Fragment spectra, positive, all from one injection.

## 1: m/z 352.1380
mz:203.1061 int:100 [C13H15O2+]
mz:139.0386 int:35 [C7H7O3+]
mz:247.0957 int:13 [C14H15O4+]
mz:123.0800 int:9 [C8H11O+]
mz:83.0489 int:8 [C5H7O+]
mz:204.1095 int:8
mz:177.0904 int:5 [C11H13O2+]
mz:135.0437 int:4 [C8H7O2+]
mz:334.0779 int:3
mz:194.0443 int:3
mz:188.0827 int:2
mz:219.1010 int:2
Result: Tentative composition C17H22NO7+. tR 224 s.

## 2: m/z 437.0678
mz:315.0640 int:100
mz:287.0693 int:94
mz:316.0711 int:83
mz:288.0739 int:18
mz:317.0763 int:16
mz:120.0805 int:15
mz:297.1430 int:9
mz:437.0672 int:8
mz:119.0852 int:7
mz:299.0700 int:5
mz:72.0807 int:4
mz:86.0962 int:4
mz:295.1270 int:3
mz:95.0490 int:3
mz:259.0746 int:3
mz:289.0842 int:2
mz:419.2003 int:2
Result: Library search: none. Ranked ion formulas (unconfirmed): C15H21N2O9S2+, score 0.12. Small ions: 120.0805 C8H10N+, 119.0852 C9H11+. tR 222 s.

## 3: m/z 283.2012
mz:100.1118 int:100 [C6H14N+]
mz:177.0878 int:25
mz:128.1066 int:20 [C7H14NO+]
mz:86.0962 int:8 [C5H12N+]
mz:101.1151 int:4
mz:156.1015 int:4
mz:207.0985 int:4
mz:69.0698 int:3
mz:139.0386 int:2
mz:283.2024 int:2 [C15H27N2O3+ (precursor)]
mz:238.0526 int:2
Result: Tentative composition C15H27N2O3+. Another ion of the same compound would help confirm this. tR 227 s.

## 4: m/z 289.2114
mz:244.1537 int:100 [C12H22NO4+ (loss of C2H7N)]
mz:130.0860 int:91 [C6H12NO2+]
mz:70.0650 int:63 [C4H8N+]
mz:184.1328 int:42 [C10H18NO2+]
mz:120.0805 int:20 [C8H10N+]
mz:212.1276 int:11 [C11H18NO3+ (loss of C3H11NO)]
mz:271.0595 int:11
mz:226.1429 int:10 [C12H20NO3+ (loss of C2H9NO)]
mz:272.1272 int:8
mz:245.1568 int:7
mz:86.0962 int:5 [C5H12N+]
mz:166.1221 int:5
mz:243.0639 int:5
mz:165.0882 int:4
mz:163.0725 int:4
mz:69.0698 int:4 [C5H9+]
mz:151.0725 int:4
mz:195.0988 int:4
Result: Tentative composition C14H29N2O4+. tR 227 s.

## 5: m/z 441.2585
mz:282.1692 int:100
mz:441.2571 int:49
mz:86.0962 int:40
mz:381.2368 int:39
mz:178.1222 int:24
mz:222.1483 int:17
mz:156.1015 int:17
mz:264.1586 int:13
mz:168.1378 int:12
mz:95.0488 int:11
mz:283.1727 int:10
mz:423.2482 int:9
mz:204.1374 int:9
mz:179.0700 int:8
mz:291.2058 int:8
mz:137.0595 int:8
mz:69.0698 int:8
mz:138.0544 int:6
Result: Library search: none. Ranked ion formulas (unconfirmed): C22H37N2O7+, score 0.87. If right, neutral C22H36N2O7, [M+H]+. Under C22H37N2O7+: main product ions: 423.2482 C22H35N2O6+, 381.2368 C20H33N2O5+, 291.2058 C17H27N2O2+, 282.1692 C15H24NO4+, 264.1586 C15H22NO3+, 222.1483 C13H20NO2+, 204.1374 C13H18NO+, 179.0700 C10H11O3+, 178.1222 C11H16NO+, 168.1378 C10H18NO+, 156.1015 C8H14NO2+, 138.0544 C7H8NO2+, 137.0595 C8H9O2+, 95.0488 C6H7O+, 86.0962 C5H12N+, 69.0698 C5H9+. Losses from the precursor: C2H4O2 to 381.2368. tR 224 s.

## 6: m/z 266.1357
mz:266.1354 int:100 [C12H21NNaO4+ (precursor)]
mz:168.0776 int:15
mz:120.0804 int:10 [C8H10N+]
mz:152.0677 int:4 [C6H11NNaO2+]
mz:139.0387 int:3 [C7H7O3+]
mz:169.0810 int:3
mz:203.1060 int:2
mz:139.0750 int:1 [C8H11O2+]
mz:83.0487 int:1 [C5H7O+]
mz:167.0694 int:1 [C9H11O3+ (loss of C3H10NNaO)]
mz:97.0281 int:1 [C5H5O2+]
mz:180.0628 int:1 [C7H11NNaO3+ (loss of C5H10O)]
mz:249.1209 int:1
mz:207.0982 int:1
mz:119.0852 int:1
mz:205.0841 int:1
mz:81.0696 int:1
mz:181.0863 int:1
Result: Ion C12H21NNaO4+, likely [M+Na]+ of C12H21NO4; structure open. Likely class: Carboxylic acids and derivatives. Another ion of the same compound would help confirm this. tR 225 s.

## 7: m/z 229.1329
mz:125.0705 int:100 [C6H9N2O+]
mz:229.1327 int:62 [C14H17N2O+ (precursor)]
mz:105.0695 int:59 [C8H9+]
mz:126.0741 int:3
mz:106.0728 int:3
mz:84.0441 int:2
Result: Ion C14H17N2O+, likely [M+H]+ of C14H16N2O; structure open. tR 223 s.

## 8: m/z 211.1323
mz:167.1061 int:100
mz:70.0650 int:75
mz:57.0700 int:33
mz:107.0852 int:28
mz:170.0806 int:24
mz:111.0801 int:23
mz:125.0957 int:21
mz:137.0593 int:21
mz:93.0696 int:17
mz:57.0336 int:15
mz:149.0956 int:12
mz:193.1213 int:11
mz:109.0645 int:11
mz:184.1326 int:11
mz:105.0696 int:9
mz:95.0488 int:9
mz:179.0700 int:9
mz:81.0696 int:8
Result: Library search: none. No formula scored well. Losses from the precursor: H2O to 193.1213. Small ions: 149.0956 C10H13O+, 125.0957 C8H13O+, 111.0801 C7H11O+, 109.0645 C7H9O+, 107.0852 C8H11+, 105.0696 C8H9+, 95.0488 C6H7O+, 93.0696 C7H9+, 81.0696 C6H9+, 57.0700 C4H9+, 57.0336 C3H5O+. tR 226 s.

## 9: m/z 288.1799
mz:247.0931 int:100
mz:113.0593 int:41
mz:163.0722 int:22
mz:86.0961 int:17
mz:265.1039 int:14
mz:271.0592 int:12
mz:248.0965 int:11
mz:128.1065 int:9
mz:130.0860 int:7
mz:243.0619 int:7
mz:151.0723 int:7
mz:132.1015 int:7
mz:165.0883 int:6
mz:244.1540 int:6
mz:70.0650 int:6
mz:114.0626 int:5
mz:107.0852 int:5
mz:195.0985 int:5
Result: The ion is C14H26NO5+. This scan alone may not settle the call. Some main peaks are unassigned, so the spectrum may be mixed. tR 224 s.

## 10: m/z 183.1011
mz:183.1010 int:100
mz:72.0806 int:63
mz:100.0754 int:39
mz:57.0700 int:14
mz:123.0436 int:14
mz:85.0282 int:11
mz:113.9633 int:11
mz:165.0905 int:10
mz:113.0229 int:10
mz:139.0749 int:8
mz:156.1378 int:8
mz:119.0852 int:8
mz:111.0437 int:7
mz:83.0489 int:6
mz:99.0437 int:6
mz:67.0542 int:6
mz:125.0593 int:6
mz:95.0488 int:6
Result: The ion is C10H15O3+. tR 225 s.

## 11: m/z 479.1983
mz:479.1973 int:100 [C21H32N2NaO9+ (precursor)]
mz:366.1143 int:40 [C15H21NNaO8+]
mz:320.1092 int:20 [C14H19NNaO6+]
mz:304.1509 int:16 [C15H23NNaO4+]
mz:282.1696 int:13 [C15H24NO4+]
mz:376.2201 int:10
mz:267.1310 int:10 [C11H20N2NaO4+]
mz:170.0416 int:6 [C5H9NNaO4+]
mz:332.2302 int:6
mz:123.0800 int:6 [C8H11O+]
mz:132.9948 int:5
mz:120.0804 int:4 [C8H10N+]
mz:205.0593 int:4 [C10H9N2O3+]
mz:419.2160 int:4
mz:278.1456 int:3
mz:316.0906 int:3
mz:367.1167 int:3
mz:315.0858 int:3
Result: Ion C21H32N2NaO9+, likely [M+Na]+ of C21H32N2O9; structure open. Another ion of the same compound would help confirm this. tR 223 s.

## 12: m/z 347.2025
mz:163.0721 int:100 [C6H7N6+]
mz:239.1244 int:38
mz:177.0878 int:16 [C7H9N6+]
mz:209.1139 int:9
mz:207.0983 int:8
mz:164.0767 int:3
mz:240.1272 int:2
Result: [M+H]+ of C13H26N6O5; best candidate, uncertain: COCNc1nc(N(COC)COC)nc(N(COC)COC)n1. Likely class: Triazines. tR 225 s.
Ranked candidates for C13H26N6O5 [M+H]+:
COCNc1nc(N(COC)COC)nc(N(COC)COC)n1 (69%)
something else (31%)

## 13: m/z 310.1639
mz:265.1063 int:100 [C14H17O5+ (loss of C2H7N)]
mz:168.0776 int:44 [C9H12O3+•]
mz:59.0492 int:10 [C3H7O+]
mz:266.1100 int:8
mz:196.0940 int:5
mz:196.0714 int:4
mz:139.0385 int:4
mz:167.0697 int:3
mz:81.0697 int:3
mz:139.0748 int:3
mz:241.0736 int:3
mz:203.1062 int:3
mz:169.0810 int:2
mz:247.1093 int:2
mz:293.2102 int:2
mz:117.0907 int:2
Result: Ion C16H24NO5+, likely [M+NH4]+ of C16H20O5; structure open. tR 223 s.

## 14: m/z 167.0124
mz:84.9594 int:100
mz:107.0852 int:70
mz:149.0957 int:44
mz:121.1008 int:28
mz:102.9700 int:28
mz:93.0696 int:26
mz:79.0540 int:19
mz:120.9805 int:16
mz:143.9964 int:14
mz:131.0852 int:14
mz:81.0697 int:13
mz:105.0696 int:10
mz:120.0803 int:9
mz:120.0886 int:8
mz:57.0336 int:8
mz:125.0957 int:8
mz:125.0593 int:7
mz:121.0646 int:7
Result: Likely inorganic or metal-containing ion. This scan alone may not settle the call. tR 227 s.

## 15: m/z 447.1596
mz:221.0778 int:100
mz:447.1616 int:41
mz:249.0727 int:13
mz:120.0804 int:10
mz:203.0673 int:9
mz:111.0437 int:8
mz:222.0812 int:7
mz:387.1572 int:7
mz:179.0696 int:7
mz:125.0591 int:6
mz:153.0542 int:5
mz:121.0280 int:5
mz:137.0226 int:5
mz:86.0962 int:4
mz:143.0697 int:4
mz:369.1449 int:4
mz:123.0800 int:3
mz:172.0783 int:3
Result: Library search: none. No formula scored well. Small ions: 153.0542 C8H9O3+, 125.0591 C7H9O2+, 120.0804 C8H10N+, 111.0437 C6H7O2+. tR 226 s.

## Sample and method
Source: Alternaria
MS platform: Q Exactive
Time: 3 weeks
Extract: ethyl acetate
Material: fungal culture extract
Method: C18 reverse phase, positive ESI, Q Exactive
Project: Chemical and Genetic Fungal Diversity
MassIVE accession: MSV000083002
